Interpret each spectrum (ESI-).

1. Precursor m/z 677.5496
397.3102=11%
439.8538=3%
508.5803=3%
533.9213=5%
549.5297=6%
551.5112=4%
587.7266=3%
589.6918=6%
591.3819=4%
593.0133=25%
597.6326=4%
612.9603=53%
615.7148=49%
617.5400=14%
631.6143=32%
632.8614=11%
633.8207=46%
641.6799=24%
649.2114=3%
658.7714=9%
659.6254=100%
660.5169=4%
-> Reads as inorganic or metal-containing ion. Confidence 0.65. Observed at 105.0 min. Collision energy 35.

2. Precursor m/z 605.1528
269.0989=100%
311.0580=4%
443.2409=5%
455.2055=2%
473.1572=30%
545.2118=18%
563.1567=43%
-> Tentative composition C28H29O15-. This scan alone may not settle the call. Observed at 105.1 min. Collision energy 35.

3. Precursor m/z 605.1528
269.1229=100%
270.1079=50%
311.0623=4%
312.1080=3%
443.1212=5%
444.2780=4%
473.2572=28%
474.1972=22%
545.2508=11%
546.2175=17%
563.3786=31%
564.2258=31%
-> Tentative composition C28H29O15-. This scan alone may not settle the call. Some main peaks are unassigned, so the spectrum may be mixed. Observed at 105.1 min. Collision energy 35.

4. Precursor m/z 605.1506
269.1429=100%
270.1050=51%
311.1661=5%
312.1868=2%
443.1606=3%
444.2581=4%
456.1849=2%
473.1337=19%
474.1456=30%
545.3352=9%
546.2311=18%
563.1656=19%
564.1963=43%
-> Tentative composition C28H29O15-. This scan alone may not settle the call. Some main peaks are unassigned, so the spectrum may be mixed. Observed at 105.1 min. Collision energy 35.

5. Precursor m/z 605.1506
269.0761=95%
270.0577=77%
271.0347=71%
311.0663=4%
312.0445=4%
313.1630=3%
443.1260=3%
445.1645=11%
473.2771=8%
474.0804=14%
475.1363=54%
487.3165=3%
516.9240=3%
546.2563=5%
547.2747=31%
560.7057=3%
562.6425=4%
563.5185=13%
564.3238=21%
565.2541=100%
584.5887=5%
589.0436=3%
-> Tentative composition C28H29O15-. This scan alone may not settle the call. Some main peaks are unassigned, so the spectrum may be mixed. Observed at 105.2 min. Collision energy 35.

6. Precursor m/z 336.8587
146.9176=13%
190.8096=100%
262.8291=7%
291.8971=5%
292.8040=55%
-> Reads as inorganic or metal-containing ion. Confidence 0.65. Observed at 105.2 min. Collision energy 35.

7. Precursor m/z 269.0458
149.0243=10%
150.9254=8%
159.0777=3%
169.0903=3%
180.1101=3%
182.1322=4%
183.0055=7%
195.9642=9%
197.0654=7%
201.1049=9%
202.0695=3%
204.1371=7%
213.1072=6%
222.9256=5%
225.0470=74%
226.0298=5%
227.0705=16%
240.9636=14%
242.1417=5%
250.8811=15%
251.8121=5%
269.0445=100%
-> Tentative composition C15H9O5-. Some main peaks are unassigned, so the spectrum may be mixed. Observed at 105.3 min. Collision energy 35.

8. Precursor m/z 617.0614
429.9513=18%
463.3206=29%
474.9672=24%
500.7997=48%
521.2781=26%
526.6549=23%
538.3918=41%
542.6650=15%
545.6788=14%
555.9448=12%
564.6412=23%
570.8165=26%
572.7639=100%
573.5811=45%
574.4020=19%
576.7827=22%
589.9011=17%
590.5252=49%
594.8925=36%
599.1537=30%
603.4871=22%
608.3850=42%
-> Reads as inorganic or metal-containing ion. Confidence 0.65. Observed at 105.4 min. Collision energy 35.

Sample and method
Listed for the study as a whole: Petroselinum crispum, blank sample
Acquired on: LTQ-FT (Thermo Fisher Scientific)
Sample: treatment: greenhouse grown, 34S labeled; tissue: shoot; organism: Petroselinum crispum; cultivar: Paramount
Study: LC-MS analysis of parsley
